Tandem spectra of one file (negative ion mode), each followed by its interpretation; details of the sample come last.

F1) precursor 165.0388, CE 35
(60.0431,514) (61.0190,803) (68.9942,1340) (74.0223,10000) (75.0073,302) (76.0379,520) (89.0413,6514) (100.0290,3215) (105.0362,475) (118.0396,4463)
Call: Composition C5H9O6-; not identified further. A better scan would help confirm this. Some main peaks are unassigned, so the spectrum may be mixed. Eluted at 431 s.

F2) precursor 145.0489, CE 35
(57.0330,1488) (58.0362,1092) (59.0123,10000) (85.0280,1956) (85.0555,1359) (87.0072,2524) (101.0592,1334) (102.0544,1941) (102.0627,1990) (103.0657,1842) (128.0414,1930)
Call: Tentative composition C6H9O4-. The call may need more than this one scan. Some main peaks are unassigned, so the spectrum may be mixed. Eluted at 213 s.

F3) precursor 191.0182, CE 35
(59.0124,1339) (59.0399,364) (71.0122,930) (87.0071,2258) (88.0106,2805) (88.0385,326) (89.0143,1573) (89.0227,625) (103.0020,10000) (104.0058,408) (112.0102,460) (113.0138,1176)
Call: Tentative composition C6H7O7-. Some main peaks are unassigned, so the spectrum may be mixed. Eluted at 494 s.

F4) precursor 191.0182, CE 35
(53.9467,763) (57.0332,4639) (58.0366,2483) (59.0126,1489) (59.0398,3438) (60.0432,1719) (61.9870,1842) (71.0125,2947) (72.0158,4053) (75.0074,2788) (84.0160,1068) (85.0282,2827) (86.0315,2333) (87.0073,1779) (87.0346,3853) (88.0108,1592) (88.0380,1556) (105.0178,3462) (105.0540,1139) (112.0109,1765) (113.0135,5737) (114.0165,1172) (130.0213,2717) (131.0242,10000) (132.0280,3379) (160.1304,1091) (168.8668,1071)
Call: Tentative composition C6H7O7-. A better scan would help confirm this. Some main peaks are unassigned, so the spectrum may be mixed. Eluted at 349 s.

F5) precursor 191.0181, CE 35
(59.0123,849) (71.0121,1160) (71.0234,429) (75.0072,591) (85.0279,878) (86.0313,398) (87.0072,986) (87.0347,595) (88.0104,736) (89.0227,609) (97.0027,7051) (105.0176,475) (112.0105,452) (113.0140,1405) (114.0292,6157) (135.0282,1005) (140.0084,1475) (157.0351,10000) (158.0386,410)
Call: Composition C6H7O7-; not identified further. A better scan would help confirm this. Some main peaks are unassigned, so the spectrum may be mixed. Eluted at 401 s.

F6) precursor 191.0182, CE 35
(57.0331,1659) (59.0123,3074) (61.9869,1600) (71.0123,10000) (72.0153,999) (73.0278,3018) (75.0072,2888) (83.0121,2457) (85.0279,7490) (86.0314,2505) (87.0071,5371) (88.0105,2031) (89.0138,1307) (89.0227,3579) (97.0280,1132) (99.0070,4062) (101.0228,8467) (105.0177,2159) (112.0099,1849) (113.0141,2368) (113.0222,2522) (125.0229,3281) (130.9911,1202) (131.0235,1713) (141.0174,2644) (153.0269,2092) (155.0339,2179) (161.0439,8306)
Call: Tentative composition C6H7O7-. A better scan would help confirm this. Some main peaks are unassigned, so the spectrum may be mixed. Eluted at 374 s.

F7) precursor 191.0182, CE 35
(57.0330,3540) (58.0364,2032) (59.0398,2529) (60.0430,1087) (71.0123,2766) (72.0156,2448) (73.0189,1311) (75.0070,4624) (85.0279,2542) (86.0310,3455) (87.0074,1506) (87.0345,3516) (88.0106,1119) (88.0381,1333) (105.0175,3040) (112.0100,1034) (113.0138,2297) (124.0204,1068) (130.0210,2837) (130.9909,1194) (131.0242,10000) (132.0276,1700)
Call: Tentative composition C6H7O7-. A better scan would help confirm this. Some main peaks are unassigned, so the spectrum may be mixed. Eluted at 325 s.

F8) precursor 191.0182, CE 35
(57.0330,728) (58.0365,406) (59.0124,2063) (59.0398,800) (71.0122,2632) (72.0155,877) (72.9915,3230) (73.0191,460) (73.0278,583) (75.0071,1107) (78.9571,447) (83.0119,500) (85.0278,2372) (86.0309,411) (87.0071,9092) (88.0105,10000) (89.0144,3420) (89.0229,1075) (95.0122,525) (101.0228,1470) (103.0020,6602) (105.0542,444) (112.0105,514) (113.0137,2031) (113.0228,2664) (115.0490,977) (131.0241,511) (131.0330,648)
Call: Tentative composition C6H7O7-. Some main peaks are unassigned, so the spectrum may be mixed. Eluted at 520 s.

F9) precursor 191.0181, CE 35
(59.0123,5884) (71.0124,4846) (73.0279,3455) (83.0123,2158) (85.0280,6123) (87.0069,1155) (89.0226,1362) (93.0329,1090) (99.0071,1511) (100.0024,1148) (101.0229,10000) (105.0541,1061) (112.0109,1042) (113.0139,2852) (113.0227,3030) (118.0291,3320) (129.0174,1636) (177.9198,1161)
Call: Tentative composition C6H7O7-. A better scan would help confirm this. Some main peaks are unassigned, so the spectrum may be mixed. Eluted at 271 s.

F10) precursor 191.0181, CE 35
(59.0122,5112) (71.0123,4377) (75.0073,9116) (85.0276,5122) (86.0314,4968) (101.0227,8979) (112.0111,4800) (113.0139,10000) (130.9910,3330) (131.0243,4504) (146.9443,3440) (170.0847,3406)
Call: Composition C6H7O7-; not identified further. A better scan would help confirm this. Some main peaks are unassigned, so the spectrum may be mixed. Eluted at 299 s.

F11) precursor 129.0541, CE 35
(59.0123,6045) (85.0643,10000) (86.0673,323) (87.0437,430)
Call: Composition C6H9O3-; not identified further. Eluted at 123 s.

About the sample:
Organism or sample type: Mus musculus
Mass spectrometer: Thermo Q Exactive Orbitrap
Study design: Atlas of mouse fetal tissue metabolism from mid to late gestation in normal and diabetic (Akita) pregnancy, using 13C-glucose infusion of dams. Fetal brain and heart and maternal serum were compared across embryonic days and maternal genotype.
This injection: genotype: Akita diabetic dam; material: maternal serum; health: diabetic pregnancy (hyperglycemic); time: embryonic day 12; treatment: 13C-glucose infusion of dam for 3 hours
Dataset: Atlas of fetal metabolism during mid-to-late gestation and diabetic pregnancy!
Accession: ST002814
